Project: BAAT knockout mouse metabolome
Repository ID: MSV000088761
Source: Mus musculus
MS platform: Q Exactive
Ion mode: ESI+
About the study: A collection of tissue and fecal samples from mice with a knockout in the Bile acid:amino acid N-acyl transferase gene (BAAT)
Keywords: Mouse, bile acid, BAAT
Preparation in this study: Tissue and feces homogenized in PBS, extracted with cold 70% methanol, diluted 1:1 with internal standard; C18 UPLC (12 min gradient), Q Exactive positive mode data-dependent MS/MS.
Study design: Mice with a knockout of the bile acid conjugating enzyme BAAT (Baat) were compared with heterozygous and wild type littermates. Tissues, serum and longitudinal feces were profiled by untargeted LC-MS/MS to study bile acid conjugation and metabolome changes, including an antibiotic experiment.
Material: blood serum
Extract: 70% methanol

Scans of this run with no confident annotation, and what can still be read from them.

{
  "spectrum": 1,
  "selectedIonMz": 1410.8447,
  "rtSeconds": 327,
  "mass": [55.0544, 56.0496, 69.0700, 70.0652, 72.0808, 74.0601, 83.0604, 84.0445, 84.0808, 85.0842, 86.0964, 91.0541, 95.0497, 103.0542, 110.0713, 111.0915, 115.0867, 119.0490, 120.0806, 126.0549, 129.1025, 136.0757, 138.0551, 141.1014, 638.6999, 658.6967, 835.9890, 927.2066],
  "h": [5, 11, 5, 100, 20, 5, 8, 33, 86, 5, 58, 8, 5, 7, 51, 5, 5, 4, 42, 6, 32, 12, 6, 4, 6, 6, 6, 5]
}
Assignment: Fragments with one fitting formula: 138.0551 C7H8NO2+, 136.0757 C8H10NO+, 129.1025 C6H13N2O+, 126.0549 C6H8NO2+, 120.0806 C8H10N+, 115.0867 C5H11N2O+, 110.0713 C5H8N3+, 103.0542 C8H7+, 91.0541 C7H7+, 86.0964 C5H12N+, 84.0808 C5H10N+, 84.0445 C4H6NO+, 83.0604 C4H7N2+, 74.0601 C3H8NO+, 72.0808 C4H10N+, 70.0652 C4H8N+, 56.0496 C3H6N+, 55.0544 C4H7+. Formula: undetermined. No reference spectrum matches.

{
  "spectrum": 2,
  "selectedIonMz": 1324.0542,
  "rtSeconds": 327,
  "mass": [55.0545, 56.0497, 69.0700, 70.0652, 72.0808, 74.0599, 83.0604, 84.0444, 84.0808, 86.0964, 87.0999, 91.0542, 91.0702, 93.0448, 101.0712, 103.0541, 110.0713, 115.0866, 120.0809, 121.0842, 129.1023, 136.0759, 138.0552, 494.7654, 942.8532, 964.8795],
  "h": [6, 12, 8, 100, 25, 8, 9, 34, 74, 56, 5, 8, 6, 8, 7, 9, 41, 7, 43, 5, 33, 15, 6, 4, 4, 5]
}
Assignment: Fragments with one fitting formula: 138.0552 C7H8NO2+, 136.0759 C8H10NO+, 129.1023 C6H13N2O+, 120.0809 C8H10N+, 115.0866 C5H11N2O+, 110.0713 C5H8N3+, 103.0541 C8H7+, 101.0712 C4H9N2O+, 93.0448 C5H5N2+, 91.0542 C7H7+, 86.0964 C5H12N+, 84.0808 C5H10N+, 84.0444 C4H6NO+, 83.0604 C4H7N2+, 74.0599 C3H8NO+, 72.0808 C4H10N+, 70.0652 C4H8N+, 69.0700 C5H9+, 56.0497 C3H6N+, 55.0545 C4H7+. Formula: undetermined. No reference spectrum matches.

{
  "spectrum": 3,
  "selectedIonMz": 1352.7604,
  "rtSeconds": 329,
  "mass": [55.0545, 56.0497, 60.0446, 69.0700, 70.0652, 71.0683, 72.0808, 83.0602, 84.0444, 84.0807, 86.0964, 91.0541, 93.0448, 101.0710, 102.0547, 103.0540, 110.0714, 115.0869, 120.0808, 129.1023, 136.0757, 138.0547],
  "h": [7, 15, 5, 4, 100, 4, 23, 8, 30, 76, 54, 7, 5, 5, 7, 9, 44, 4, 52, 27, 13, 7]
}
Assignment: Fragments with one fitting formula: 138.0547 C7H8NO2+, 136.0757 C8H10NO+, 129.1023 C6H13N2O+, 120.0808 C8H10N+, 110.0714 C5H8N3+, 103.0540 C8H7+, 102.0547 C4H8NO2+, 93.0448 C5H5N2+, 91.0541 C7H7+, 86.0964 C5H12N+, 84.0807 C5H10N+, 84.0444 C4H6NO+, 83.0602 C4H7N2+, 72.0808 C4H10N+, 70.0652 C4H8N+, 56.0497 C3H6N+, 55.0545 C4H7+. Formula: undetermined. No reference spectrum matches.

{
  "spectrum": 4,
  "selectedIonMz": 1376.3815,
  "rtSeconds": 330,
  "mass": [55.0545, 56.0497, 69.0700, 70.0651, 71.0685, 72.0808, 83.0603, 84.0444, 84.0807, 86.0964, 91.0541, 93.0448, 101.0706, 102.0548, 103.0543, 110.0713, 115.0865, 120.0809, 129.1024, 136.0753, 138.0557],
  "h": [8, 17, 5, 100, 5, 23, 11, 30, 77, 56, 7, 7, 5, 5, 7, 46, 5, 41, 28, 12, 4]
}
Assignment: Fragments with one fitting formula: 136.0753 C8H10NO+, 129.1024 C6H13N2O+, 120.0809 C8H10N+, 115.0865 C5H11N2O+, 110.0713 C5H8N3+, 103.0543 C8H7+, 102.0548 C4H8NO2+, 101.0706 C4H9N2O+, 93.0448 C5H5N2+, 91.0541 C7H7+, 86.0964 C5H12N+, 84.0807 C5H10N+, 84.0444 C4H6NO+, 83.0603 C4H7N2+, 72.0808 C4H10N+, 70.0651 C4H8N+, 56.0497 C3H6N+, 55.0545 C4H7+. Formula: undetermined. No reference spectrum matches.

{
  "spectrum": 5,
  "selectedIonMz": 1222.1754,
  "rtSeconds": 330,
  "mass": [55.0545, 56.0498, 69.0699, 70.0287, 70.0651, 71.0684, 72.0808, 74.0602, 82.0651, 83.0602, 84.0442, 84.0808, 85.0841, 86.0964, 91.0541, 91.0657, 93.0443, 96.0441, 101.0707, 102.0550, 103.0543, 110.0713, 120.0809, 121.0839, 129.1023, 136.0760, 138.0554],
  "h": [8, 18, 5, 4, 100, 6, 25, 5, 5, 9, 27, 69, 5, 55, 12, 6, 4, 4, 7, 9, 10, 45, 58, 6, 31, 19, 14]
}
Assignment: Fragments with one fitting formula: 138.0554 C7H8NO2+, 136.0760 C8H10NO+, 129.1023 C6H13N2O+, 120.0809 C8H10N+, 110.0713 C5H8N3+, 103.0543 C8H7+, 102.0550 C4H8NO2+, 101.0707 C4H9N2O+, 91.0541 C7H7+, 86.0964 C5H12N+, 84.0808 C5H10N+, 84.0442 C4H6NO+, 83.0602 C4H7N2+, 72.0808 C4H10N+, 70.0651 C4H8N+, 69.0699 C5H9+, 56.0498 C3H6N+, 55.0545 C4H7+. Formula: undetermined. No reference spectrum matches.

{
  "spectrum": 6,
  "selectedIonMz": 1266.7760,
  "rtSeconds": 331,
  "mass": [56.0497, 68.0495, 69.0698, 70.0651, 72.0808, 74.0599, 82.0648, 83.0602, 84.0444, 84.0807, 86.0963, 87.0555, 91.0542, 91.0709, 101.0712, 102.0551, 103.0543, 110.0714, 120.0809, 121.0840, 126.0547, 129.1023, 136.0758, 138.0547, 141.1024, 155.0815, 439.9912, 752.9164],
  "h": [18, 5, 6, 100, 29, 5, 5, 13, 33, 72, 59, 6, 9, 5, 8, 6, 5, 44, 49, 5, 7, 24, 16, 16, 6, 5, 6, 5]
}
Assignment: Fragments with one fitting formula: 155.0815 C7H11N2O2+, 141.1024 C7H13N2O+, 138.0547 C7H8NO2+, 136.0758 C8H10NO+, 129.1023 C6H13N2O+, 126.0547 C6H8NO2+, 120.0809 C8H10N+, 110.0714 C5H8N3+, 103.0543 C8H7+, 102.0551 C4H8NO2+, 101.0712 C4H9N2O+, 91.0542 C7H7+, 87.0555 C3H7N2O+, 86.0963 C5H12N+, 84.0807 C5H10N+, 84.0444 C4H6NO+, 83.0602 C4H7N2+, 82.0648 C5H8N+, 72.0808 C4H10N+, 70.0651 C4H8N+, 69.0698 C5H9+, 68.0495 C4H6N+, 56.0497 C3H6N+. Formula: undetermined. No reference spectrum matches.

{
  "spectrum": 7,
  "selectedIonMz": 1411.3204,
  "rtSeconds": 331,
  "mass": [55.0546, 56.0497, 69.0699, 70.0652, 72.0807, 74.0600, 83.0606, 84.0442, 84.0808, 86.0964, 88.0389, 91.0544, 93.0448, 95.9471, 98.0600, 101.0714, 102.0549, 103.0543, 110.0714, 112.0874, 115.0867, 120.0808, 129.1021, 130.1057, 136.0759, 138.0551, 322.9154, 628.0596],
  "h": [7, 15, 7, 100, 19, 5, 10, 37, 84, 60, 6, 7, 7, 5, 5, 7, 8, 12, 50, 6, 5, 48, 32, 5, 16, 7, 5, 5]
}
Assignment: Fragments with one fitting formula: 138.0551 C7H8NO2+, 136.0759 C8H10NO+, 129.1021 C6H13N2O+, 120.0808 C8H10N+, 115.0867 C5H11N2O+, 112.0874 C5H10N3+, 110.0714 C5H8N3+, 103.0543 C8H7+, 102.0549 C4H8NO2+, 101.0714 C4H9N2O+, 93.0448 C5H5N2+, 91.0544 C7H7+, 88.0389 C3H6NO2+, 86.0964 C5H12N+, 84.0808 C5H10N+, 84.0442 C4H6NO+, 83.0606 C4H7N2+, 74.0600 C3H8NO+, 72.0807 C4H10N+, 70.0652 C4H8N+, 69.0699 C5H9+, 56.0497 C3H6N+, 55.0546 C4H7+. Formula: undetermined. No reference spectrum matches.

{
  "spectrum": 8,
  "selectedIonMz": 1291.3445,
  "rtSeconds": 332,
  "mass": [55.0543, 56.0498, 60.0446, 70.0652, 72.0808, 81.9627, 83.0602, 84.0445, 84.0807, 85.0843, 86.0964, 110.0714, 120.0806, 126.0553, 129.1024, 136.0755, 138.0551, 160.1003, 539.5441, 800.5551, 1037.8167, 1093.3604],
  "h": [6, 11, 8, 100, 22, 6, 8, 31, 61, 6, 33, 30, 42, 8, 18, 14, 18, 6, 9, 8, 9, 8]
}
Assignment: Fragments with one fitting formula: 138.0551 C7H8NO2+, 136.0755 C8H10NO+, 129.1024 C6H13N2O+, 126.0553 C6H8NO2+, 120.0806 C8H10N+, 110.0714 C5H8N3+, 86.0964 C5H12N+, 84.0807 C5H10N+, 84.0445 C4H6NO+, 83.0602 C4H7N2+, 72.0808 C4H10N+, 70.0652 C4H8N+, 60.0446 C2H6NO+, 56.0498 C3H6N+, 55.0543 C4H7+. Formula: undetermined. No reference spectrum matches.

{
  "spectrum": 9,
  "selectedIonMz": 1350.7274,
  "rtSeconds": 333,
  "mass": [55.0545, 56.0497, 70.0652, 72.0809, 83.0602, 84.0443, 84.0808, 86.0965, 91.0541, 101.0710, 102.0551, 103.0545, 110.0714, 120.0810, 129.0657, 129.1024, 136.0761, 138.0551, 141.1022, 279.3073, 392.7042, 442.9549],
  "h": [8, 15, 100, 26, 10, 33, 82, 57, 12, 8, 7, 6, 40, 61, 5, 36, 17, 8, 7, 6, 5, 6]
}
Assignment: Fragments with one fitting formula: 141.1022 C7H13N2O+, 138.0551 C7H8NO2+, 136.0761 C8H10NO+, 129.1024 C6H13N2O+, 120.0810 C8H10N+, 110.0714 C5H8N3+, 103.0545 C8H7+, 102.0551 C4H8NO2+, 101.0710 C4H9N2O+, 91.0541 C7H7+, 86.0965 C5H12N+, 84.0808 C5H10N+, 84.0443 C4H6NO+, 83.0602 C4H7N2+, 72.0809 C4H10N+, 70.0652 C4H8N+, 56.0497 C3H6N+, 55.0545 C4H7+. Formula: undetermined. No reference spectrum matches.

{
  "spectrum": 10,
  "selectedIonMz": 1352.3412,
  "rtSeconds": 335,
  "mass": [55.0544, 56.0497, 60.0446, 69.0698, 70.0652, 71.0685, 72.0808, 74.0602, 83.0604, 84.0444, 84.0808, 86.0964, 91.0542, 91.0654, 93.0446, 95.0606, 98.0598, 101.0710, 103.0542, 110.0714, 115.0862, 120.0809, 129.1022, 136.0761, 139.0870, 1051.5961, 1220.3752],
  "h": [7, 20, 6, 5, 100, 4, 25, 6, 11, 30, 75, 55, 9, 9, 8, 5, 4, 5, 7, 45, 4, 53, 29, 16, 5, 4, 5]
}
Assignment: Fragments with one fitting formula: 136.0761 C8H10NO+, 129.1022 C6H13N2O+, 120.0809 C8H10N+, 110.0714 C5H8N3+, 103.0542 C8H7+, 101.0710 C4H9N2O+, 93.0446 C5H5N2+, 91.0542 C7H7+, 86.0964 C5H12N+, 84.0808 C5H10N+, 84.0444 C4H6NO+, 83.0604 C4H7N2+, 74.0602 C3H8NO+, 72.0808 C4H10N+, 70.0652 C4H8N+, 60.0446 C2H6NO+, 56.0497 C3H6N+, 55.0544 C4H7+. Formula: undetermined. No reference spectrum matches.

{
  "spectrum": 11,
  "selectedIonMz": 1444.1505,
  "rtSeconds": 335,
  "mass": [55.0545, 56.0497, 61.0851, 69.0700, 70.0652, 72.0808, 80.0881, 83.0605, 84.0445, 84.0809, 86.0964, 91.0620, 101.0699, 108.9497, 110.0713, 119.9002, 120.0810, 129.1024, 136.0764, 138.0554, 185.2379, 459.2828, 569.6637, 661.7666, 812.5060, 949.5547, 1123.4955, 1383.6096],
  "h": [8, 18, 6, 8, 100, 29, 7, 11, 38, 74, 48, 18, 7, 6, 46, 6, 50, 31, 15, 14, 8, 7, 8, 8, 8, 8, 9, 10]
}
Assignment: Fragments with one fitting formula: 138.0554 C7H8NO2+, 129.1024 C6H13N2O+, 120.0810 C8H10N+, 110.0713 C5H8N3+, 86.0964 C5H12N+, 84.0809 C5H10N+, 84.0445 C4H6NO+, 83.0605 C4H7N2+, 72.0808 C4H10N+, 70.0652 C4H8N+, 69.0700 C5H9+, 56.0497 C3H6N+, 55.0545 C4H7+. Formula: undetermined. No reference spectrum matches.

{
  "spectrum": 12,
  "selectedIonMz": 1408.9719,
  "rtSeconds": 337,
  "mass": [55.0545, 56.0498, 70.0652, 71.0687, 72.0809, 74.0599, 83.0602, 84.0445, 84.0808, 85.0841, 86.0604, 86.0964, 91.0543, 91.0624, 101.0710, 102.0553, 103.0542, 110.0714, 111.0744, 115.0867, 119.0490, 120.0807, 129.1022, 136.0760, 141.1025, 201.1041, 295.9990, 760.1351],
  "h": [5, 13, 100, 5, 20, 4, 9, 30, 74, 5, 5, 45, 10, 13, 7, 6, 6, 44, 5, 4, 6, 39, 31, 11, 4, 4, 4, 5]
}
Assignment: Fragments with one fitting formula: 136.0760 C8H10NO+, 129.1022 C6H13N2O+, 120.0807 C8H10N+, 110.0714 C5H8N3+, 103.0542 C8H7+, 102.0553 C4H8NO2+, 101.0710 C4H9N2O+, 91.0543 C7H7+, 86.0964 C5H12N+, 84.0808 C5H10N+, 84.0445 C4H6NO+, 83.0602 C4H7N2+, 72.0809 C4H10N+, 70.0652 C4H8N+, 56.0498 C3H6N+. Formula: undetermined. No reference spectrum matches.

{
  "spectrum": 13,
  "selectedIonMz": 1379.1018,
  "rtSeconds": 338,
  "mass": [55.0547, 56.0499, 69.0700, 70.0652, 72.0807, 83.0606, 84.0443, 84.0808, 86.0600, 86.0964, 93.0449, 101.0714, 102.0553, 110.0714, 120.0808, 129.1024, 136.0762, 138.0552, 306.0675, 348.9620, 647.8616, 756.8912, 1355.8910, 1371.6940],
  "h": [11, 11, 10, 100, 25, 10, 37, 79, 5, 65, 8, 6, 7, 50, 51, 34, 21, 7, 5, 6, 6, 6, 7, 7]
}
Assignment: Fragments with one fitting formula: 138.0552 C7H8NO2+, 136.0762 C8H10NO+, 129.1024 C6H13N2O+, 120.0808 C8H10N+, 110.0714 C5H8N3+, 102.0553 C4H8NO2+, 101.0714 C4H9N2O+, 93.0449 C5H5N2+, 86.0964 C5H12N+, 86.0600 C4H8NO+, 84.0808 C5H10N+, 84.0443 C4H6NO+, 83.0606 C4H7N2+, 72.0807 C4H10N+, 70.0652 C4H8N+, 69.0700 C5H9+, 56.0499 C3H6N+, 55.0547 C4H7+. Formula: undetermined. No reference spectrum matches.

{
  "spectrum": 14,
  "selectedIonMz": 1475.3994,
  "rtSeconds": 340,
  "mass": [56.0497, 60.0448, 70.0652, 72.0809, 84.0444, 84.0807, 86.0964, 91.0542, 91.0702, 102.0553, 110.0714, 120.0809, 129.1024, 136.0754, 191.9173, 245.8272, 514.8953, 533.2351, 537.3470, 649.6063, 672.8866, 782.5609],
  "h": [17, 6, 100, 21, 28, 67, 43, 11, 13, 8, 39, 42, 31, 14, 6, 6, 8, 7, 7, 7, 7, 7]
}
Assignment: Fragments with one fitting formula: 136.0754 C8H10NO+, 129.1024 C6H13N2O+, 120.0809 C8H10N+, 110.0714 C5H8N3+, 102.0553 C4H8NO2+, 91.0542 C7H7+, 86.0964 C5H12N+, 84.0807 C5H10N+, 84.0444 C4H6NO+, 72.0809 C4H10N+, 70.0652 C4H8N+, 60.0448 C2H6NO+, 56.0497 C3H6N+. Formula: undetermined. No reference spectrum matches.

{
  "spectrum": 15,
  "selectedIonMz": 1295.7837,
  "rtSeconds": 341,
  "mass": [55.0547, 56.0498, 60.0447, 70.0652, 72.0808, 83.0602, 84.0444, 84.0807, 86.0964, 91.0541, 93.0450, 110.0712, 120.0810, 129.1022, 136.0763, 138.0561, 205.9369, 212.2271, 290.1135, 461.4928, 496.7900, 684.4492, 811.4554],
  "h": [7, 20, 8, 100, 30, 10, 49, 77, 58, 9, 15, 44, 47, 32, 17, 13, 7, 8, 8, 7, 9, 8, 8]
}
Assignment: Fragments with one fitting formula: 129.1022 C6H13N2O+, 120.0810 C8H10N+, 110.0712 C5H8N3+, 93.0450 C5H5N2+, 91.0541 C7H7+, 86.0964 C5H12N+, 84.0807 C5H10N+, 84.0444 C4H6NO+, 83.0602 C4H7N2+, 72.0808 C4H10N+, 70.0652 C4H8N+, 60.0447 C2H6NO+, 56.0498 C3H6N+, 55.0547 C4H7+. Formula: undetermined. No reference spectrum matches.

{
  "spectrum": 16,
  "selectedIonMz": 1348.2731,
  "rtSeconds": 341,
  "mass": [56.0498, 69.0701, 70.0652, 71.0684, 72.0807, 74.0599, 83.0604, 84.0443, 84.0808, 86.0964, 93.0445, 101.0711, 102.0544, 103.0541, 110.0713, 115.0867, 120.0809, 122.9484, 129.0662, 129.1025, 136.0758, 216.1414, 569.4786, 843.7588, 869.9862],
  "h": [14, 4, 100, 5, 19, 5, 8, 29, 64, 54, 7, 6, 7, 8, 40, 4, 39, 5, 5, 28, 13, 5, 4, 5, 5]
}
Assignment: Fragments with one fitting formula: 136.0758 C8H10NO+, 129.1025 C6H13N2O+, 120.0809 C8H10N+, 110.0713 C5H8N3+, 103.0541 C8H7+, 102.0544 C4H8NO2+, 101.0711 C4H9N2O+, 93.0445 C5H5N2+, 86.0964 C5H12N+, 84.0808 C5H10N+, 84.0443 C4H6NO+, 83.0604 C4H7N2+, 74.0599 C3H8NO+, 72.0807 C4H10N+, 70.0652 C4H8N+, 56.0498 C3H6N+. Formula: undetermined. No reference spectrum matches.

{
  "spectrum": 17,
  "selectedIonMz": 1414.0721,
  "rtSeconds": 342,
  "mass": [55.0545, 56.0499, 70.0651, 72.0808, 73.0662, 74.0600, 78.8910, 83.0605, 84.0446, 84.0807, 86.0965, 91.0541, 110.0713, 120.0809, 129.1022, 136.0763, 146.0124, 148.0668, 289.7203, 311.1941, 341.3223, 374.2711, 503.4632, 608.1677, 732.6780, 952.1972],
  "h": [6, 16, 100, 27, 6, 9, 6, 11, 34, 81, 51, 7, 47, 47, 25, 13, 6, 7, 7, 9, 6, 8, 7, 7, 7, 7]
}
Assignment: Fragments with one fitting formula: 136.0763 C8H10NO+, 129.1022 C6H13N2O+, 120.0809 C8H10N+, 110.0713 C5H8N3+, 91.0541 C7H7+, 86.0965 C5H12N+, 84.0807 C5H10N+, 84.0446 C4H6NO+, 83.0605 C4H7N2+, 74.0600 C3H8NO+, 72.0808 C4H10N+, 70.0651 C4H8N+, 56.0499 C3H6N+, 55.0545 C4H7+. Formula: undetermined. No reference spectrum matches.

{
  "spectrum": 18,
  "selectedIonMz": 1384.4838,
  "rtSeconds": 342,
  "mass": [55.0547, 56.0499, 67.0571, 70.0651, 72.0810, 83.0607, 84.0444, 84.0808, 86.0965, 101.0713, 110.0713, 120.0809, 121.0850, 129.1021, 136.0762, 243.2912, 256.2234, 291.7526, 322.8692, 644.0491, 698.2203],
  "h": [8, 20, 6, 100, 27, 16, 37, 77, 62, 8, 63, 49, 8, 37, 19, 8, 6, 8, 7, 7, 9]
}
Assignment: Fragments with one fitting formula: 136.0762 C8H10NO+, 129.1021 C6H13N2O+, 120.0809 C8H10N+, 110.0713 C5H8N3+, 101.0713 C4H9N2O+, 86.0965 C5H12N+, 84.0808 C5H10N+, 84.0444 C4H6NO+, 83.0607 C4H7N2+, 72.0810 C4H10N+, 70.0651 C4H8N+, 56.0499 C3H6N+, 55.0547 C4H7+. Formula: undetermined. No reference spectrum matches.

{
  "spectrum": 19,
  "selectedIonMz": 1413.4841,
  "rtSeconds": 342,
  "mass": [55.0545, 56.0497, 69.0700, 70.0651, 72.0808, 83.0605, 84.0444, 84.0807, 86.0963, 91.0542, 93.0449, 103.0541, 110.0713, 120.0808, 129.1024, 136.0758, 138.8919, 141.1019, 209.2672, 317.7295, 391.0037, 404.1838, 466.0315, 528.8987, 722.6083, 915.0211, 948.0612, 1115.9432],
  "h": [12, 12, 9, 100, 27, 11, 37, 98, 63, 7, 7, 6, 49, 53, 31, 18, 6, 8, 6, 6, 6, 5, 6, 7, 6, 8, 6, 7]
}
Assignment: Fragments with one fitting formula: 141.1019 C7H13N2O+, 136.0758 C8H10NO+, 129.1024 C6H13N2O+, 120.0808 C8H10N+, 110.0713 C5H8N3+, 103.0541 C8H7+, 93.0449 C5H5N2+, 91.0542 C7H7+, 86.0963 C5H12N+, 84.0807 C5H10N+, 84.0444 C4H6NO+, 83.0605 C4H7N2+, 72.0808 C4H10N+, 70.0651 C4H8N+, 69.0700 C5H9+, 56.0497 C3H6N+, 55.0545 C4H7+. Formula: undetermined. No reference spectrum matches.
